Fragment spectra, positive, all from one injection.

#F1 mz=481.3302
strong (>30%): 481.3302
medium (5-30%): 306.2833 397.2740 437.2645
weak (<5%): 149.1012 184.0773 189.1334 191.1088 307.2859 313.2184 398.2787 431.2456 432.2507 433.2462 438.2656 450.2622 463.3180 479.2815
Neutral losses: H2O to 463.3180. RT = 6.3 min

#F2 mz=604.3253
strong (>30%): 214.0514 [C12H8NO3+] 413.2690 604.3256 [C34H47NNaO7+ (precursor)]
medium (5-30%): 215.0535 357.2790 414.2715
weak (<5%): 146.0641 174.0588 192.0690 266.0394 355.2657 [C24H35O2+] 421.0757 431.2734 449.2546
Tentative composition C34H47NNaO7+. Estimated probability 0.64. RT = 6.3 min.
Ranked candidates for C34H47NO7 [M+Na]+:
- CC(CCC(=O)O)C1CCC2C3C(O)CC4CC(OC(=O)CC5C(=O)Nc6ccccc65)CCC4(C)C3CC(O)C12C (in silico) (0.23)
- none of these (0.77)

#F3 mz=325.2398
strong (>30%): 195.1412 279.2353 [C18H31O2+ (CH2O2 lost)] 307.2307 [C19H31O3+ (H2O lost)]
medium (5-30%): 95.0921 105.0759 107.0905 109.1057 111.1221 119.0907 121.1064 125.0658 153.0959 155.1114 209.1578 223.1738 251.2411 280.2382 308.2343
Tentative composition C19H33O4+. Estimated probability 0.74. RT = 6.3 min

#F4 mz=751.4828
strong (>30%): 751.4830 [C36H72NaO14+ (precursor)]
medium (5-30%): 679.4613 [C33H68NaO12+ (C3H4O2 lost)]
weak (<5%): 131.0750 680.4623 681.4652
Tentative composition C36H72NaO14+. Another ion of the same compound would help confirm this. Estimated probability 0.65. RT = 6.3 min

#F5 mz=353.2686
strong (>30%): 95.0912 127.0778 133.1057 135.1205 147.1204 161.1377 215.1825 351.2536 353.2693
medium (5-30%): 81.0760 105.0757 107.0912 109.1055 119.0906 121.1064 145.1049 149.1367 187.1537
Tentative composition C21H37O4+. A better scan would help confirm this. Some main peaks are unassigned, so the spectrum may be mixed. RT = 6.4 min

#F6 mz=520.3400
strong (>30%): 184.0776 [C12H10NO+]
medium (5-30%): 185.0824 431.2487 449.2594 467.2692 483.3076
weak (<5%): 86.1024 125.0042 432.2555 450.2632 483.8090 517.3769 518.3896
Ion C26H51NO7P+, likely [M+H]+ of C26H50NO7P; structure open. Estimated probability 0.89. RT = 6.4 min

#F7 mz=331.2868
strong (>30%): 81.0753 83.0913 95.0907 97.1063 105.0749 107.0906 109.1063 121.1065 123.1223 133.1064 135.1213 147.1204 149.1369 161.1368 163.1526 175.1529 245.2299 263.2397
Ion C19H39O4+, likely [M+H]+ of C19H38O4; structure open. Some main peaks are unassigned, so the spectrum may be mixed. RT = 6.4 min

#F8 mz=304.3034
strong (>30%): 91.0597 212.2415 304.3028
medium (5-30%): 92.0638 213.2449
Tentative composition C21H38N+. A better scan would help confirm this. Some main peaks are unassigned, so the spectrum may be mixed. RT = 6.5 min

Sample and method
Sample origin: Mus musculus
Instrument: impact
Time: day 90 post-infection
Latitude and longitude as deposited: 32.84 N, 117.26 W
Method: LC-MS C18 positive ESI, maXis Impact
Health: Chagas disease (infected)
Extract: 50% methanol
Treatment: Trypanosoma cruzi infection (CL+Luc)
Material: feces
Infection phase: post
